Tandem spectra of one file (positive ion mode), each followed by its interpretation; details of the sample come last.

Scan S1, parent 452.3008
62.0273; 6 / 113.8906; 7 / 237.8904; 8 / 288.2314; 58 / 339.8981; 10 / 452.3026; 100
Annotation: Tentative composition C25H42NO6+. Confidence 0.84. Observed at 4.1 min.
Assigned peaks: 288.2314 C19H30NO+ | 452.3026 C25H42NO6+ precursor

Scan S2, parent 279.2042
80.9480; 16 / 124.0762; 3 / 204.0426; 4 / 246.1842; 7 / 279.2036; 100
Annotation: Tentative composition C14H28N2NaO2+. Another ion of the same compound would help confirm this. Observed at 4.1 min.

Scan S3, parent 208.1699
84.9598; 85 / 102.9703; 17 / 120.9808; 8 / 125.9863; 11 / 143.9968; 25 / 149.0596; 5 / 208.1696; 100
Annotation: Tentative composition C13H22NO+. This scan alone may not settle the call. Some main peaks are unassigned, so the spectrum may be mixed. Observed at 4.1 min.

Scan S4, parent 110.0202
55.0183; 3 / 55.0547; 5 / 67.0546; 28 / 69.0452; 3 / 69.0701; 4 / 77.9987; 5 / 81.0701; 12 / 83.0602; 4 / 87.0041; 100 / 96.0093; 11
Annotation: Unknown. Observed at 4.2 min.

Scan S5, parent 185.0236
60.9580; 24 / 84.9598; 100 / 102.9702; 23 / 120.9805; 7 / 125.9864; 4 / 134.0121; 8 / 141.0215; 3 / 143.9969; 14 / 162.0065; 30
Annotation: Reads as calcium adduct ion (CaC5H9N2O3+). Confidence 0.93. Observed at 4.1 min.

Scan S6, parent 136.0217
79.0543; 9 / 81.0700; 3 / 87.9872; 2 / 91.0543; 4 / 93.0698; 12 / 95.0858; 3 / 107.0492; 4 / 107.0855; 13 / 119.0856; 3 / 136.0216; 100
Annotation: Unknown. Observed at 4.2 min.

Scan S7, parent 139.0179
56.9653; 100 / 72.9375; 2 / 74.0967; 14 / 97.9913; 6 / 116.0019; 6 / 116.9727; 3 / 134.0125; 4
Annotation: Reads as inorganic or metal-containing ion. Confidence 0.80. Observed at 4.1 min.

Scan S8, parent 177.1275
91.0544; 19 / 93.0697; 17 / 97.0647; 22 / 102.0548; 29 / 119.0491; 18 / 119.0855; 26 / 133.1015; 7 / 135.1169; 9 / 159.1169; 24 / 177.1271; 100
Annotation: Composition C12H17O+; not identified further. Confidence 1.00. Observed at 4.1 min.
Assigned peaks: 91.0544 C7H7+ | 93.0697 C7H9+ | 97.0647 C6H9O+ | 119.0491 C8H7O+ | 119.0855 C9H11+ | 133.1015 C10H13+ | 135.1169 C10H15+ | 159.1169 C12H15+ | 177.1271 C12H17O+ precursor

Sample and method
Source: Homo sapiens
Mass spectrometer: Q Exactive
Run details: method: C18 positive mode Q Exactive; clinical group: sleep deprivation; extract: methanol-water (4:1); time: Visit1; sampling clock time: 11:15; material: blood plasma
Data set: ONR Primary - Human-Plasma
Tags: GNPS, metabolomics, sleep, humans
MassIVE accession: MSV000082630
